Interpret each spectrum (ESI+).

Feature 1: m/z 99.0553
54.034; 8% = C3H4N+ loss of CH3NO / 55.042; 8% / 55.055; 2% / 56.050; 18% = C3H6N+ loss of HNCO / 57.045; 21% = C2H5N2+ loss of C2H2O
58.029; 10% = C2H4NO+ loss of C2H3N / 58.053; 39% / 58.066; 8% / 59.061; 22% / 60.045; 3%
69.045; 2% / 70.066; 1% / 71.061; 4% / 72.045; 96% = C3H6NO+ loss of HCN / 72.068; 43%
73.048; 4% / 81.045; 27% = C4H5N2+ loss of H2O / 82.065; 24% / 83.061; 2% / 83.069; 1%
83.086; 2% / 85.040; 39% = C3H5N2O+ loss of CH2 / 90.055; 2% / 99.055; 100% = C4H7N2O+ (precursor)
Identity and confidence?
Likely formula C4H6N2O ([M+H]+, ion C4H7N2O+). Confidence 0.88. Observed at 6.4 min.

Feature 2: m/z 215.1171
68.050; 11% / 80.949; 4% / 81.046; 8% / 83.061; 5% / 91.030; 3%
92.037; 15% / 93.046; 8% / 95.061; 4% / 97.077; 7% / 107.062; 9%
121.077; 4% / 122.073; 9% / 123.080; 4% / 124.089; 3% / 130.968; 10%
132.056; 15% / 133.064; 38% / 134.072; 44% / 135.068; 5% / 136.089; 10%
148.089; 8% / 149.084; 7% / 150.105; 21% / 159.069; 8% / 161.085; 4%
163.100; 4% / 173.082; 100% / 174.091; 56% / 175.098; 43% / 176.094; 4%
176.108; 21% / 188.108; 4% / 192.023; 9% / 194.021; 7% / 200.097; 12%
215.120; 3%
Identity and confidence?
Candidate ion formulas, none certain: C13H15N2O+ (score 0.68, explains 85%). The first would be C13H14N2O as [M+H]+. Assuming C13H15N2O+: fragments: 176.108 C11H14NO+, 174.091 C11H12NO+, 133.064 C9H9O+, 97.077 C5H9N2+, 95.061 C5H7N2+, 93.046 C5H5N2+, 83.061 C4H7N2+, 81.046 C4H5N2+, 68.050 C4H6N+. Observed at 6.6 min.

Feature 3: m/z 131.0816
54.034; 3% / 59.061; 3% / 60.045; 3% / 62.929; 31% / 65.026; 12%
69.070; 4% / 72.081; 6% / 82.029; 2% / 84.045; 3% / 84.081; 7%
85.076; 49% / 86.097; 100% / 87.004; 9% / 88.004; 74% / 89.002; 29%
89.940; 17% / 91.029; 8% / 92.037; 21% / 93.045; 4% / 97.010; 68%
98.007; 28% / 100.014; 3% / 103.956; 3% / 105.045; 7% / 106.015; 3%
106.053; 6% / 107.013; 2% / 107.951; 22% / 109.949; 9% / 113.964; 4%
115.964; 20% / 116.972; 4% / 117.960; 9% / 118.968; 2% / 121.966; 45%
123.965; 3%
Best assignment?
The ion is C5H11N2O2+. This scan alone may not settle the call. Some main peaks are unassigned, so the spectrum may be mixed. Observed at 6.7 min.

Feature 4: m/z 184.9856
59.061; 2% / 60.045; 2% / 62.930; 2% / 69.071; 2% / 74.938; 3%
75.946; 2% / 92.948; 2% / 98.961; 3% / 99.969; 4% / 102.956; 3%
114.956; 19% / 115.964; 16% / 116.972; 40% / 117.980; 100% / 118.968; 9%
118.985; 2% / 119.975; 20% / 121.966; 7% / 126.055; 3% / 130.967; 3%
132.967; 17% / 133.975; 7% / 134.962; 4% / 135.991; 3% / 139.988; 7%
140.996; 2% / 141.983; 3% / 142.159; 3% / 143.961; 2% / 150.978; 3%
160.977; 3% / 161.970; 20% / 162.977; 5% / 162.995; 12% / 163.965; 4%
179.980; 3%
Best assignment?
Likely inorganic or metal-containing ion. Confidence 0.80. Observed at 6.5 min.

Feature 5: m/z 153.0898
56.050; 3% / 57.058; 2% / 59.061; 3% / 60.045; 4% / 68.050; 4%
69.046; 2% / 70.065; 8% / 71.061; 8% / 72.045; 5% / 72.082; 2%
82.054; 3% / 83.061; 9% / 85.077; 7% / 88.005; 2% / 89.003; 3%
94.053; 3% / 95.060; 16% / 97.077; 5% / 98.008; 2% / 109.076; 6%
110.071; 38% / 111.056; 3% / 111.079; 100% = C7H11O+ loss of C2H2O / 111.093; 17% / 112.087; 66%
113.036; 2% / 113.071; 3% / 113.092; 4% / 122.073; 2% / 124.087; 8%
127.052; 2% / 134.073; 3% / 135.081; 2% / 136.087; 22% = C9H12O+• / 137.092; 2%
153.091; 5% = C9H13O2+ (precursor)
Best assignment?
Tentative composition C9H13O2+. This scan alone may not settle the call. Confidence 0.55. Observed at 6.6 min.

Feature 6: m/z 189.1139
66.034; 6% = C4H4N+ / 67.029; 44% = C3H3N2+ / 80.050; 24% = C5H6N+ / 81.045; 4% / 85.040; 5%
106.053; 3% / 106.905; 14% / 107.060; 35% = C6H7N2+ loss of C4H6N2 / 108.056; 14% = C5H6N3+ loss of C5H7N / 108.063; 3%
108.904; 12% / 120.965; 3% / 121.965; 6% / 121.974; 7% / 122.071; 6% = C6H8N3+ loss of C4H5N
123.965; 3% / 123.981; 3% / 124.087; 21% = C6H10N3+ loss of C4H3N / 125.980; 5% / 146.998; 4%
147.067; 10% = C7H7N4+ loss of C3H6 / 147.079; 5% / 147.931; 9% / 148.074; 7% / 148.087; 42% = C8H10N3+ loss of C2H3N
148.996; 11% / 149.082; 100% = C7H9N4+ loss of C3H4 / 149.931; 8% / 150.089; 4% / 163.098; 5% = C8H11N4+ loss of C2H2
165.008; 10% / 165.943; 3% / 167.007; 27% / 173.083; 6% = C9H9N4+ loss of CH4 / 187.098; 4%
189.114; 29% = C10H13N4+ (precursor)
What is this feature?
Tentative composition C10H13N4+. Confidence 0.69. Observed at 6.7 min.

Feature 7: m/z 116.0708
55.055; 2% / 56.050; 4% = C3H6N+ loss of C2H4O2 / 57.045; 2% / 58.029; 1% / 58.066; 4% = C3H8N+ loss of C2H2O2
59.037; 18% / 59.061; 6% / 60.045; 14% = C2H6NO+ loss of C3H4O / 67.030; 3% / 70.065; 100% = C4H8N+ pyrrolinium (proline/pyrrolidine immonium)
71.061; 6% / 71.069; 4% / 72.045; 3% / 72.081; 24% = C4H10N+ loss of CO2 / 73.040; 1%
73.076; 7% / 74.061; 4% / 74.097; 10% / 75.011; 3% / 75.056; 15%
76.040; 3% / 77.014; 13% / 78.011; 7% / 82.053; 1% / 85.040; 6%
88.076; 3% / 93.037; 1% / 97.076; 1% / 98.061; 1% / 98.098; 5%
100.039; 7% = C4H6NO2+ loss of CH4 / 100.076; 1% / 116.071; 17% = C5H10NO2+ (precursor)
Best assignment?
[M+H]+ of C5H9NO2, probably Proline, O=C(O)C1CCCN1. Confidence 0.71. Observed at 6.6 min.
Possible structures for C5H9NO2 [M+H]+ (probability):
  Proline, O=C(O)C1CCCN1 71%
  2-(prop-1-enylamino)acetic acid, CC=CNCC(=O)O 5%
  none of these 24%

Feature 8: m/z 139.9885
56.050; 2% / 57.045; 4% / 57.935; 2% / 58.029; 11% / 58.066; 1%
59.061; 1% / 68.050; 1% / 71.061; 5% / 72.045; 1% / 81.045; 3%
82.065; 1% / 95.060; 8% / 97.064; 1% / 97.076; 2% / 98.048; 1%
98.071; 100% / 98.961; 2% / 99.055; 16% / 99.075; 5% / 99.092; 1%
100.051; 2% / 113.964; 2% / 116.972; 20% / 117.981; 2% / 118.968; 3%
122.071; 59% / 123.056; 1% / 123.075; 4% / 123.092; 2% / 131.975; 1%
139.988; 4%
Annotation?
No confident match or formula. Observed at 6.4 min.

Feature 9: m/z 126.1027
54.034; 2% / 56.050; 6% = C3H6N+ loss of C3H6N2 / 58.066; 14% = C3H8N+ loss of C3H4N2 / 59.061; 27% = C2H7N2+ loss of C4H5N / 68.050; 22% = C4H6N+ loss of C2H6N2
70.065; 33% = C4H8N+ loss of C2H4N2 / 81.045; 19% = C4H5N2+ loss of C2H7N / 82.048; 6% / 82.065; 10% = C5H8N+ loss of CH4N2 / 83.061; 48% = C4H7N2+ loss of C2H5N
83.086; 2% / 84.045; 6% / 84.056; 44% = C3H6N3+ loss of C3H6 / 84.064; 10% / 84.081; 10% = C5H10N+ loss of CH2N2
85.040; 8% / 85.076; 58% = C4H9N2+ loss of C2H3N / 86.060; 7% / 86.079; 2% / 86.084; 7%
96.081; 5% / 97.076; 12% = C5H9N2+ loss of CH3N / 98.071; 2% / 99.055; 5% / 99.092; 3%
100.076; 2% / 100.087; 3% / 109.076; 34% = C6H9N2+ loss of NH3 / 110.024; 2% / 110.072; 2%
110.080; 3% / 110.096; 2% / 111.056; 3% / 111.092; 100% / 116.972; 2%
126.103; 68% = C6H12N3+ (precursor)
What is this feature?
The ion is C6H12N3+. Confidence 1.00. Observed at 6.6 min.

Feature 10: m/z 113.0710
54.034; 12% = C3H4N+ loss of C2H5NO / 56.050; 2% / 58.066; 2% / 59.037; 1% / 60.045; 4% = C2H6NO+ loss of C3H3N
68.050; 2% / 69.045; 1% / 70.029; 2% / 70.053; 10% / 70.065; 7% = C4H8N+ loss of HNCO
71.037; 6% / 71.061; 20% = C3H7N2+ loss of C2H2O / 72.045; 2% / 72.064; 1% / 72.081; 2%
82.053; 1% / 83.061; 100% = C4H7N2+ loss of CH2O / 84.064; 6% / 85.076; 2% / 89.002; 2%
95.060; 4% = C5H7N2+ loss of H2O / 96.008; 2% / 96.081; 4% / 97.076; 4% / 98.007; 2%
113.071; 8% = C5H9N2O+ (precursor)
What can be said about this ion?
Likely formula C5H8N2O ([M+H]+, ion C5H9N2O+). Confidence 0.78. Observed at 6.5 min.

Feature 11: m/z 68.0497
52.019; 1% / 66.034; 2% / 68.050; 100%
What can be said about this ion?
Likely formula C4H5N ([M+H]+, ion C4H6N+). Observed at 6.5 min.

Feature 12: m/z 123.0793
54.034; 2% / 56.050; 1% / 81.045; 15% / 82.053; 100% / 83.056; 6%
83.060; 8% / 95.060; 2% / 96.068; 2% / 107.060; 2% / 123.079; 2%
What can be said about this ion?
Small ions: 83.060 C4H7N2+, 81.045 C4H5N2+. Observed at 6.7 min.

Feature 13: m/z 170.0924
55.055; 4% = C4H7+ / 56.050; 14% = C3H6N+ / 58.066; 5% = C3H8N+ / 59.061; 72% = C2H7N2+ / 60.045; 13% = C2H6NO+
69.071; 11% = C5H9+ / 70.066; 4% = C4H8N+ / 72.045; 61% = C3H6NO+ loss of C4H6N2O / 72.082; 11% = C4H10N+ loss of C3H2N2O2 / 81.045; 9% = C4H5N2+ loss of C3H7NO2
83.061; 40% = C4H7N2+ loss of C3H5NO2 / 83.086; 18% = C6H11+ loss of CHN3O2 / 84.045; 16% = C4H6NO+ loss of C3H6N2O / 85.077; 9% = C4H9N2+ loss of C3H3NO2 / 87.056; 10% = C3H7N2O+ loss of C4H5NO
89.071; 100% = C3H9N2O+ loss of C4H3NO / 97.077; 13% = C5H9N2+ loss of C2H3NO2 / 98.072; 32% / 99.092; 7% = C5H11N2+ loss of C2HNO2 / 100.087; 21% = C4H10N3+ loss of C3H2O2
101.072; 5% = C4H9N2O+ loss of C3H3NO / 110.073; 9% / 111.092; 24% = C6H11N2+ loss of CHNO2 / 111.118; 5% / 112.088; 4%
113.108; 10% / 124.087; 65% = C6H10N3+ loss of CH2O2 / 125.073; 15% / 125.084; 5% / 126.104; 15%
128.145; 16% / 130.042; 13% / 142.100; 12% / 148.979; 5% / 154.136; 13%
170.096; 13%
Annotation?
Likely formula C7H11N3O2 ([M+H]+, ion C7H12N3O2+). This scan alone may not settle the call. Confidence 0.75. Observed at 6.5 min.
Possible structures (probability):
  1-Methyl-L-histidine, Cn1cnc(CC(N)C(=O)O)c1 as [M+H]+ 6%
  3-methylhistidine, C[n+]1c[nH]cc1CC(N)C(=O)O as [M+H]+ 5%
  2-(1H-imidazol-5-ylmethylamino)propanoic acid, CC(NCc1cnc[nH]1)C(=O)O as [M+H]+ 4%
  none of these 85%

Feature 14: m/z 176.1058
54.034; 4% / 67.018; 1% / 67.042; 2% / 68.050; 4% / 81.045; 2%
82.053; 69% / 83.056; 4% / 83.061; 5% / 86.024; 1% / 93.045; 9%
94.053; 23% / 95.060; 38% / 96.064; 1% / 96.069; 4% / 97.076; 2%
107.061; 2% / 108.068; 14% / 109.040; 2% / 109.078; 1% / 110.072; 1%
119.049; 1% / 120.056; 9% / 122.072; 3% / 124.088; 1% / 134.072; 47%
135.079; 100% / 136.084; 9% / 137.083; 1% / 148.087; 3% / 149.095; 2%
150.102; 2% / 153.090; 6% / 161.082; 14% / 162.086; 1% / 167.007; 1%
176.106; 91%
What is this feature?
Tentative composition C11H14NO+. This spectrum alone may not be enough to confirm it. Observed at 6.7 min.

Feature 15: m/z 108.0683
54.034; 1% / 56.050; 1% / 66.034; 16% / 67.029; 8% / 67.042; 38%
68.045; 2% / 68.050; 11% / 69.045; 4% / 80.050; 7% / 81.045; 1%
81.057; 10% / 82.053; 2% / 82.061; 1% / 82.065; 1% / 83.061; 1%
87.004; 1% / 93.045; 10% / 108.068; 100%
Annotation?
Mass differences fit HCN to 81.057. Small ions: 93.045 C5H5N2+, 80.050 C5H6N+, 69.045 C3H5N2+, 68.050 C4H6N+, 67.029 C3H3N2+, 66.034 C4H4N+. Observed at 6.7 min.

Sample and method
Organism or sample type: Mus musculus
Instrument: Q-Exactive
Preparation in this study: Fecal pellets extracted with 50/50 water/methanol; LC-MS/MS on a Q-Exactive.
Dose: 4 weeks
Treatment: intermittent hypoxia (IHH)
Genotype: LDLR knockout
Setting: In chamber
Material: feces
Time: collection 2
Medium: high-fat diet
Cage: 9
Latitude and longitude as deposited: 32.84 N, 117.26 W
Extract: 50/50 water/methanol
Study: Mouse Fecal Metabolites
